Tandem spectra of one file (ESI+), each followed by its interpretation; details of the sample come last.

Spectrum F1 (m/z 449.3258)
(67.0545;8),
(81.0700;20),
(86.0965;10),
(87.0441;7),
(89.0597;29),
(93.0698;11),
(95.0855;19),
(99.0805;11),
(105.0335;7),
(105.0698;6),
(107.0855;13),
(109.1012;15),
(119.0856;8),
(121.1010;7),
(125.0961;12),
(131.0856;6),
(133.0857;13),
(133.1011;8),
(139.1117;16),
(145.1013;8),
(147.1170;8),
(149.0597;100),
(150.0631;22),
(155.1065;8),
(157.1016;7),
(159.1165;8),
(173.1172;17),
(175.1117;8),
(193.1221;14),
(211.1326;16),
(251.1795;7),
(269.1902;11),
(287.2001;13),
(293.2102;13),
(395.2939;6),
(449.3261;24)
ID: Small ions: 159.1165 C12H15+, 157.1016 C12H13+, 147.1170 C11H15+, 145.1013 C11H13+, 131.0856 C10H11+, 121.1010 C9H13+, 119.0856 C9H11+, 109.1012 C8H13+, 107.0855 C8H11+, 105.0698 C8H9+, 99.0805 C6H11O+, 95.0855 C7H11+, 93.0698 C7H9+, 89.0597 C4H9O2+, 87.0441 C4H7O2+, 86.0965 C5H12N+, 81.0700 C6H9+, 67.0545 C5H7+. Possible markers: 89.0597 (polyethylene glycol unit). RT 239 s.

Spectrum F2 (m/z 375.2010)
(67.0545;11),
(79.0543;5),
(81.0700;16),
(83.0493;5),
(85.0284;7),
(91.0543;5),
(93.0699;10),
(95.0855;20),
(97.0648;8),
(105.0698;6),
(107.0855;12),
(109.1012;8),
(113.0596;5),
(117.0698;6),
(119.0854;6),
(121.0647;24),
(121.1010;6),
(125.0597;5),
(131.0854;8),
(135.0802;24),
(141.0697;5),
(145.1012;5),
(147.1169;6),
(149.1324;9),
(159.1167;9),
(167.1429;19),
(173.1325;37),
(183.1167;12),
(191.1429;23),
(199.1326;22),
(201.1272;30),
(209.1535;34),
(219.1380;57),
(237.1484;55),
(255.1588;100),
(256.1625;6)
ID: Likely formula C18H30O8 ([M+H]+, ion C18H31O8+). RT 243 s.
Peaks: 67.0545 = C5H7+; 79.0543 = C6H7+; 81.0700 = C6H9+; 83.0493 = C5H7O+; 85.0284 = C4H5O2+; 91.0543 = C7H7+; 93.0699 = C7H9+; 95.0855 = C7H11+; 97.0648 = C6H9O+; 105.0698 = C8H9+; 107.0855 = C8H11+; 109.1012 = C8H13+; 113.0596 = C6H9O2+; 117.0698 = C9H9+; 119.0854 = C9H11+; 121.0647 = C8H9O+; 121.1010 = C9H13+; 125.0597 = C7H9O2+; 131.0854 = C10H11+; 135.0802 = C9H11O+; 141.0697 = C11H9+; 145.1012 = C11H13+; 147.1169 = C11H15+; 149.1324 = C11H17+; 159.1167 = C12H15+; 167.1429 = C11H19O+; 173.1325 = C13H17+; 183.1167 = C14H15+ (C4H16O8 lost); 191.1429 = C13H19O+ (C5H12O7 lost); 199.1326 = C11H19O3+ (C7H12O5 lost); 201.1272 = C14H17O+ (C4H14O7 lost); 209.1535 = C13H21O2+ (C5H10O6 lost); 237.1484 = C14H21O3+ (C4H10O5 lost); 255.1588 = C14H23O4+ (C4H8O4 lost)

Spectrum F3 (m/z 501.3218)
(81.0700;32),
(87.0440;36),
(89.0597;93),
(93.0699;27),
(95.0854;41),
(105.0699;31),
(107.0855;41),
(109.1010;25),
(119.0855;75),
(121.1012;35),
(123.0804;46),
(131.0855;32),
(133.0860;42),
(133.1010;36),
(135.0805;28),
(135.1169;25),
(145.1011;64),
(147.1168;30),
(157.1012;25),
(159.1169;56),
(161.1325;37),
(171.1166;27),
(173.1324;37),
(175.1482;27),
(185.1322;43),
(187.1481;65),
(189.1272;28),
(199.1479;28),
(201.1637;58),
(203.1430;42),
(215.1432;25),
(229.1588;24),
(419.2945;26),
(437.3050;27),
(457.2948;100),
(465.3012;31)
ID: Tentative composition C30H45O6+. RT 245 s.
Peaks: 81.0700 = C6H9+; 87.0440 = C4H7O2+; 93.0699 = C7H9+; 95.0854 = C7H11+; 105.0699 = C8H9+; 107.0855 = C8H11+; 109.1010 = C8H13+; 119.0855 = C9H11+; 121.1012 = C9H13+; 123.0804 = C8H11O+; 131.0855 = C10H11+; 135.0805 = C9H11O+; 135.1169 = C10H15+; 145.1011 = C11H13+; 147.1168 = C11H15+; 157.1012 = C12H13+; 159.1169 = C12H15+; 161.1325 = C12H17+; 171.1166 = C13H15+; 173.1324 = C13H17+; 175.1482 = C13H19+; 185.1322 = C14H17+; 187.1481 = C14H19+; 189.1272 = C13H17O+; 199.1479 = C15H19+; 201.1637 = C15H21+; 203.1430 = C14H19O+; 215.1432 = C15H19O+; 229.1588 = C16H21O+; 419.2945 = C29H39O2+ (CH6O4 lost); 437.3050 = C29H41O3+ (CH2O2 + H2O lost); 457.2948 = C28H41O5+ (C2H4O lost); 465.3012 = C30H41O4+ (2 H2O lost)

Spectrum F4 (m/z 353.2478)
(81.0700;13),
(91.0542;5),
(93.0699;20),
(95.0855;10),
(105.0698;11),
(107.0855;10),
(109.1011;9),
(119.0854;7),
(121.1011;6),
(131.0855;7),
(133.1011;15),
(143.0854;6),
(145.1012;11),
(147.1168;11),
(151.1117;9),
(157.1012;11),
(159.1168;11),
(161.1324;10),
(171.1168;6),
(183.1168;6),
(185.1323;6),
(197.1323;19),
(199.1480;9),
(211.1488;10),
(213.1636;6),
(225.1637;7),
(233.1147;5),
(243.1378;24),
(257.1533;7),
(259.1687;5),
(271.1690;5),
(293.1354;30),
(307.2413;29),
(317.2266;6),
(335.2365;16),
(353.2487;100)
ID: Composition C24H33O2+; not identified further. RT 246 s.
Peaks: 81.0700 = C6H9+; 91.0542 = C7H7+; 93.0699 = C7H9+; 95.0855 = C7H11+; 105.0698 = C8H9+; 107.0855 = C8H11+; 109.1011 = C8H13+; 119.0854 = C9H11+; 121.1011 = C9H13+; 131.0855 = C10H11+; 143.0854 = C11H11+; 145.1012 = C11H13+; 147.1168 = C11H15+; 151.1117 = C10H15O+; 157.1012 = C12H13+ (C12H20O2 lost); 159.1168 = C12H15+ (C12H18O2 lost); 161.1324 = C12H17+ (C12H16O2 lost); 171.1168 = C13H15+ (C11H18O2 lost); 183.1168 = C14H15+ (C10H18O2 lost); 185.1323 = C14H17+ (C10H16O2 lost); 197.1323 = C15H17+ (C9H16O2 lost); 199.1480 = C15H19+ (C9H14O2 lost); 211.1488 = C16H19+ (C8H14O2 lost); 213.1636 = C16H21+ (C8H12O2 lost); 225.1637 = C17H21+ (C7H12O2 lost); 243.1378 = C16H19O2+ (C8H14 lost); 257.1533 = C17H21O2+ (C7H12 lost); 259.1687 = C17H23O2+ (C7H10 lost); 271.1690 = C18H23O2+ (C6H10 lost); 307.2413 = C23H31+ (CH2O2 lost); 317.2266 = C24H29+ (2 H2O lost); 335.2365 = C24H31O+ (H2O lost); 353.2487 = C24H33O2+ (precursor)

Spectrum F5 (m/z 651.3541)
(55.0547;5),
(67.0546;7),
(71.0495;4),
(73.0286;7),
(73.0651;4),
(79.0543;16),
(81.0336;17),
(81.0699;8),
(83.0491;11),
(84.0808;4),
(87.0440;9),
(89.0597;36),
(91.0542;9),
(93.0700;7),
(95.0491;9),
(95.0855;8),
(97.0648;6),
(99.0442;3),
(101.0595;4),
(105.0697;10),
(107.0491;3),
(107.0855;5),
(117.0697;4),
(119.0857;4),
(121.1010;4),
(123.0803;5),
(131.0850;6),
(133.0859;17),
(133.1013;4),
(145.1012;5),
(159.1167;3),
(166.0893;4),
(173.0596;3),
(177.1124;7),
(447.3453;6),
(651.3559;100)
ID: Small ions: 159.1167 C12H15+, 145.1012 C11H13+, 131.0850 C10H11+, 121.1010 C9H13+, 119.0857 C9H11+, 117.0697 C9H9+, 107.0855 C8H11+, 105.0697 C8H9+, 99.0442 C5H7O2+, 95.0855 C7H11+, 93.0700 C7H9+, 91.0542 C7H7+, 89.0597 C4H9O2+, 87.0440 C4H7O2+, 84.0808 C5H10N+, 81.0699 C6H9+, 81.0336 C5H5O+, 79.0543 C6H7+, 73.0651 C4H9O+, 73.0286 C3H5O2+, 71.0495 C4H7O+, 67.0546 C5H7+, 55.0547 C4H7+. Possible markers: 91.0542 (benzyl or tropylium), 89.0597 (polyethylene glycol unit). RT 248 s.

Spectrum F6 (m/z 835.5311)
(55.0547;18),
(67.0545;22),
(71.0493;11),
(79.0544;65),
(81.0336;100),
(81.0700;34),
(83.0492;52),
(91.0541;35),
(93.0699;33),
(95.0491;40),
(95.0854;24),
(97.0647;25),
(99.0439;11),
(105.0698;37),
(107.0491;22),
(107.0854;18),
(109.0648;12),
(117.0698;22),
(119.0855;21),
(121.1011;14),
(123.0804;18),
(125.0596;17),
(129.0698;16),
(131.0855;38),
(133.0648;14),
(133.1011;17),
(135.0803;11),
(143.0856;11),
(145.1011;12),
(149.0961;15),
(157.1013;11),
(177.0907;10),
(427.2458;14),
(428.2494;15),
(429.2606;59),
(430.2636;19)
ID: Tentative composition C48H76NaO10+. RT 248 s.
Peaks: 55.0547 = C4H7+; 67.0545 = C5H7+; 71.0493 = C4H7O+; 79.0544 = C6H7+; 81.0336 = C5H5O+; 81.0700 = C6H9+; 83.0492 = C5H7O+; 91.0541 = C7H7+; 93.0699 = C7H9+; 95.0491 = C6H7O+; 95.0854 = C7H11+; 97.0647 = C6H9O+; 99.0439 = C5H7O2+; 105.0698 = C8H9+; 107.0491 = C7H7O+; 107.0854 = C8H11+; 109.0648 = C7H9O+; 117.0698 = C9H9+; 119.0855 = C9H11+; 121.1011 = C9H13+; 123.0804 = C8H11O+; 125.0596 = C7H9O2+; 129.0698 = C10H9+; 131.0855 = C10H11+; 133.0648 = C9H9O+; 135.0803 = C9H11O+; 143.0856 = C11H11+; 145.1011 = C11H13+; 149.0961 = C10H13O+; 157.1013 = C12H13+; 177.0907 = C11H13O2+; 429.2606 = C24H38NaO5+

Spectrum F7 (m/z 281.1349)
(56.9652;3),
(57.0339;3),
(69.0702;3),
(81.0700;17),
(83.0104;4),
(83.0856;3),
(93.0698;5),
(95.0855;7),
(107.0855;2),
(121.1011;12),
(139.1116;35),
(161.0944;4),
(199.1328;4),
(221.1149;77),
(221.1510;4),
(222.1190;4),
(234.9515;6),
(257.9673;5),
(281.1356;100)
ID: Reads as metal adduct ion. RT 248 s.

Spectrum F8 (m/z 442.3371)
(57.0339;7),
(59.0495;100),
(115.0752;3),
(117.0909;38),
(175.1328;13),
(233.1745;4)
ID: Likely PPG (7), CC(O)COC(C)COC(C)COC(C)COC(C)COC(C)COC(C)CO (C21H44O8, [M+NH4]+). Class: Organooxygen compounds. RT 250 s.
Peaks: 57.0339 = C3H5O+; 59.0495 = C3H7O+; 117.0909 = C6H13O2+; 175.1328 = C9H19O3+
Possible structures for C21H44O8 [M+NH4]+ (probability): 86% PPG (7), CC(O)COC(C)COC(C)COC(C)COC(C)COC(C)COC(C)CO; 3% CC(O)COCC(C)OCC(C)OCC(C)OCC(C)OCC(C)OCC(C)O; 11% not listed

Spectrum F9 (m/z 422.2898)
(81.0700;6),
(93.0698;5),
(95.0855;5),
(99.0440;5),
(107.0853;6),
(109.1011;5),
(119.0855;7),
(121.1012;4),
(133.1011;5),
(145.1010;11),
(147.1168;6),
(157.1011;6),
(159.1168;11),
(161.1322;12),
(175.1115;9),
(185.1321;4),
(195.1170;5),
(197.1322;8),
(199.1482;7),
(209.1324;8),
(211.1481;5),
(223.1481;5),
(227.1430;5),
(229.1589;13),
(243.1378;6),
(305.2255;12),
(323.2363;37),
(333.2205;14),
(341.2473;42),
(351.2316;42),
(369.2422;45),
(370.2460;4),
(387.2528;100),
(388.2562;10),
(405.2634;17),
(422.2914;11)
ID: [M+NH4]+ of C24H36O5; a weak lead is 3a-7,12-diketo-cholanic-acid, CC(CCC(=O)O)C1CCC2C3C(=O)CC4CC(O)CCC4(C)C3CC(=O)C12C or something close to it. RT 250 s.
Peaks: 81.0700 = C6H9+; 93.0698 = C7H9+; 95.0855 = C7H11+; 99.0440 = C5H7O2+; 107.0853 = C8H11+; 109.1011 = C8H13+; 119.0855 = C9H11+; 145.1010 = C11H13+; 147.1168 = C11H15+; 157.1011 = C12H13+; 159.1168 = C12H15+; 161.1322 = C12H17+; 175.1115 = C12H15O+; 185.1321 = C14H17+; 195.1170 = C15H15+; 197.1322 = C15H17+; 199.1482 = C15H19+; 209.1324 = C16H17+; 211.1481 = C16H19+; 223.1481 = C17H19+ (C7H21NO5 lost); 227.1430 = C16H19O+ (C8H21NO4 lost); 229.1589 = C16H21O+ (C8H19NO4 lost); 305.2255 = C23H29+ (CH11NO5 lost); 323.2363 = C23H31O+ (CH9NO4 lost); 333.2205 = C24H29O+ (H11NO4 lost); 341.2473 = C23H33O2+ (CH7NO3 lost); 351.2316 = C24H31O2+ (H9NO3 lost); 369.2422 = C24H33O3+ (2 H2O + NH3 lost); 387.2528 = C24H35O4+ (H2O + NH3 lost); 405.2634 = C24H37O5+ (NH3 lost); 422.2914 = C24H40NO5+ (precursor)
Possible structures for C24H36O5 [M+NH4]+ (probability): 34% 3a-7,12-diketo-cholanic-acid, CC(CCC(=O)O)C1CCC2C3C(=O)CC4CC(O)CCC4(C)C3CC(=O)C12C; 5% 3alpha-Hydroxy-1,7-dioxo-5beta-cholan-24-oic Acid, CC(CCC(=O)O)C1CCC2C3C(=O)CC4CC(O)CC(=O)C4(C)C3CCC12C; 3% CC(CCC(=O)O)C1CCC2C3CC(=O)C4CC(=O)CCC4(C)C3CC(O)C12C; 58% not listed

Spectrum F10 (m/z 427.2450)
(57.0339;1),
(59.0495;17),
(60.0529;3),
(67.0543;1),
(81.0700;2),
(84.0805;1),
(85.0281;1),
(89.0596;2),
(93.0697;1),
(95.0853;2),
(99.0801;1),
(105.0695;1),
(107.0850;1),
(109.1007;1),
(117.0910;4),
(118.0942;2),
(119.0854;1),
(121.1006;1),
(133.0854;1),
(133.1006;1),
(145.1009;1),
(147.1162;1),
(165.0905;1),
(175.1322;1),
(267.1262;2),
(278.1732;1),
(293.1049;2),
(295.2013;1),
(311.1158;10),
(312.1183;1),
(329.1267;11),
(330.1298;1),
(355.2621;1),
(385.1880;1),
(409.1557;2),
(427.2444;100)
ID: Composition C24H36NaO5+; not identified further. Another ion of the same compound would help confirm this. RT 250 s.

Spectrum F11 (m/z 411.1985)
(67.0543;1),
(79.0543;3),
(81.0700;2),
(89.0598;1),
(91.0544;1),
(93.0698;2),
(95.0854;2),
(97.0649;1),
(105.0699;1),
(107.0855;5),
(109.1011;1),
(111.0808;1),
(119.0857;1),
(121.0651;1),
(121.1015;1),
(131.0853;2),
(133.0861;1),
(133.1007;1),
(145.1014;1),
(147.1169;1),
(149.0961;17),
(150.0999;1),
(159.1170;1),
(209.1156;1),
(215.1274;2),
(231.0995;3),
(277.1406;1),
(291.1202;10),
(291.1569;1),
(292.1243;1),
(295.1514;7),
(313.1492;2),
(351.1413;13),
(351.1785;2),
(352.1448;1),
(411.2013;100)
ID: Likely formula C19H32O8 ([M+Na]+, ion C19H32NaO8+). RT 251 s.
Peaks: 67.0543 = C5H7+; 79.0543 = C6H7+; 81.0700 = C6H9+; 89.0598 = C4H9O2+; 91.0544 = C7H7+; 93.0698 = C7H9+; 95.0854 = C7H11+; 97.0649 = C6H9O+; 105.0699 = C8H9+; 107.0855 = C8H11+; 109.1011 = C8H13+; 111.0808 = C7H11O+; 119.0857 = C9H11+; 121.0651 = C8H9O+; 121.1015 = C9H13+; 131.0853 = C10H11+; 145.1014 = C11H13+; 147.1169 = C11H15+; 149.0961 = C10H13O+; 159.1170 = C12H15+; 209.1156 = C10H18NaO3+; 215.1274 = C11H19O4+ (C8H13NaO4 lost); 231.0995 = C12H16NaO3+ (C7H16O5 lost); 277.1406 = C14H22NaO4+ (C5H10O4 lost); 291.1202 = C14H20NaO5+ (C5H12O3 lost); 291.1569 = C15H24NaO4+ (C4H8O4 lost); 295.1514 = C14H24NaO5+ (C5H8O3 lost); 351.1413 = C16H24NaO7+ (C3H8O lost); 351.1785 = C17H28NaO6+ (C2H4O2 lost); 411.2013 = C19H32NaO8+ (precursor)

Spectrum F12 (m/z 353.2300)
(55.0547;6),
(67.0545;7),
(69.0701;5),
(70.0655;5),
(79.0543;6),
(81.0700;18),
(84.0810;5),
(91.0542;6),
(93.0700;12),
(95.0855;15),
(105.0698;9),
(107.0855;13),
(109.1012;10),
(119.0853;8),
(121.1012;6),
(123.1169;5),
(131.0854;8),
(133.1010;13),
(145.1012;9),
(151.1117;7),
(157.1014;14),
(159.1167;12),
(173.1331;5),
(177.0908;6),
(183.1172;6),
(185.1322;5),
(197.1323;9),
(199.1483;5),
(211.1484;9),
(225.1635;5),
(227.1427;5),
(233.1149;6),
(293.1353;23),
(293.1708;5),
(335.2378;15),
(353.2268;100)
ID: Small ions: 173.1331 C13H17+, 159.1167 C12H15+, 157.1014 C12H13+, 145.1012 C11H13+, 131.0854 C10H11+, 123.1169 C9H15+, 121.1012 C9H13+, 119.0853 C9H11+, 109.1012 C8H13+, 107.0855 C8H11+, 105.0698 C8H9+, 95.0855 C7H11+, 93.0700 C7H9+, 91.0542 C7H7+, 84.0810 C5H10N+, 81.0700 C6H9+, 79.0543 C6H7+, 70.0655 C4H8N+, 69.0701 C5H9+, 67.0545 C5H7+, 55.0547 C4H7+. Possible markers: 91.0542 (benzyl or tropylium), 84.0810 (lysine or pipecolate immonium), 70.0655 (proline immonium). RT 251 s.

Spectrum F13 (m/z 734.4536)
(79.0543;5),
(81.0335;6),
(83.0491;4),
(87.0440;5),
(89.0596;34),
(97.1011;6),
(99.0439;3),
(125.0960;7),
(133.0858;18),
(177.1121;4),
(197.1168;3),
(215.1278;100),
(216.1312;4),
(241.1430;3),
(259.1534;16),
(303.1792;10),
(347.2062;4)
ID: Likely formula C33H64O16 ([M+NH4]+, ion C33H68NO16+). RT 252 s.
Peaks: 79.0543 = C6H7+; 81.0335 = C5H5O+; 87.0440 = C4H7O2+; 89.0596 = C4H9O2+; 97.1011 = C7H13+; 125.0960 = C8H13O+; 177.1121 = C8H17O4+; 215.1278 = C11H19O4+; 259.1534 = C13H23O5+; 303.1792 = C15H27O6+

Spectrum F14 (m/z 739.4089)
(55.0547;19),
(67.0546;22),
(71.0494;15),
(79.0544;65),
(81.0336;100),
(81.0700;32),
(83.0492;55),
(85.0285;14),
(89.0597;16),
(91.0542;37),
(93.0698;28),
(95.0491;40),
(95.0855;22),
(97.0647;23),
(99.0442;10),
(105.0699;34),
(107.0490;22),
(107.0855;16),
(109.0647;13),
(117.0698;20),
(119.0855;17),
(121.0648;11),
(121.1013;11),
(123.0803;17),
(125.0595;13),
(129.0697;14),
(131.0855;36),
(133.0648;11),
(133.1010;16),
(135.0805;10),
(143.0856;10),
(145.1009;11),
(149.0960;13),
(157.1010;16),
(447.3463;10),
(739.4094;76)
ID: Likely formula C33H64O16 ([M+Na]+, ion C33H64NaO16+). Another ion of the same compound would help confirm this. RT 252 s.
Peaks: 55.0547 = C4H7+; 67.0546 = C5H7+; 71.0494 = C4H7O+; 79.0544 = C6H7+; 81.0336 = C5H5O+; 81.0700 = C6H9+; 83.0492 = C5H7O+; 85.0285 = C4H5O2+; 89.0597 = C4H9O2+; 91.0542 = C7H7+; 93.0698 = C7H9+; 95.0491 = C6H7O+; 95.0855 = C7H11+; 97.0647 = C6H9O+; 99.0442 = C5H7O2+; 105.0699 = C8H9+; 107.0490 = C7H7O+; 107.0855 = C8H11+; 109.0647 = C7H9O+; 117.0698 = C9H9+; 119.0855 = C9H11+; 121.0648 = C8H9O+; 121.1013 = C9H13+; 123.0803 = C8H11O+; 125.0595 = C7H9O2+; 129.0697 = C10H9+; 131.0855 = C10H11+; 133.0648 = C9H9O+; 135.0805 = C9H11O+; 143.0856 = C11H11+; 145.1009 = C11H13+; 149.0960 = C10H13O+; 157.1010 = C12H13+; 447.3463 = C26H48NaO4+; 739.4094 = C33H64NaO16+ (precursor)

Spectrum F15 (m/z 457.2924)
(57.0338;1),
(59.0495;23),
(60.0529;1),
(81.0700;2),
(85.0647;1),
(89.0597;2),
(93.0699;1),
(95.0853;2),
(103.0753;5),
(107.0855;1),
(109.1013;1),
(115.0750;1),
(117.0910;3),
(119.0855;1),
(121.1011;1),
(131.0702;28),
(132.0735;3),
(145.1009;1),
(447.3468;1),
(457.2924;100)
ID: Ranked ion formulas (unconfirmed): C28H41O5+ (85% of fragment height). Small ions: 107.0855 C8H11+, 95.0853 C7H11+, 89.0597 C4H9O2+, 81.0700 C6H9+, 59.0495 C3H7O+. RT 252 s.

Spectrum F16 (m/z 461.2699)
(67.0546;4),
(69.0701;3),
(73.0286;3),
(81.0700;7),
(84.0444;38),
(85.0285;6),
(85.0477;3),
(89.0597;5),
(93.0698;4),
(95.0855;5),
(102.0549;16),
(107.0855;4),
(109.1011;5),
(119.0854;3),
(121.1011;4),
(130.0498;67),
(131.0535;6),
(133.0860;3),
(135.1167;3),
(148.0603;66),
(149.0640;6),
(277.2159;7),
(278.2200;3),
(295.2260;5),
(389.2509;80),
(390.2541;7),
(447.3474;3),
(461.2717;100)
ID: Composition C21H42NaO9+; not identified further. This scan alone may not settle the call. Some main peaks are unassigned, so the spectrum may be mixed. RT 253 s.

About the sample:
Organism or sample type: Homo sapiens
Mass spectrometer: Q Exactive
Study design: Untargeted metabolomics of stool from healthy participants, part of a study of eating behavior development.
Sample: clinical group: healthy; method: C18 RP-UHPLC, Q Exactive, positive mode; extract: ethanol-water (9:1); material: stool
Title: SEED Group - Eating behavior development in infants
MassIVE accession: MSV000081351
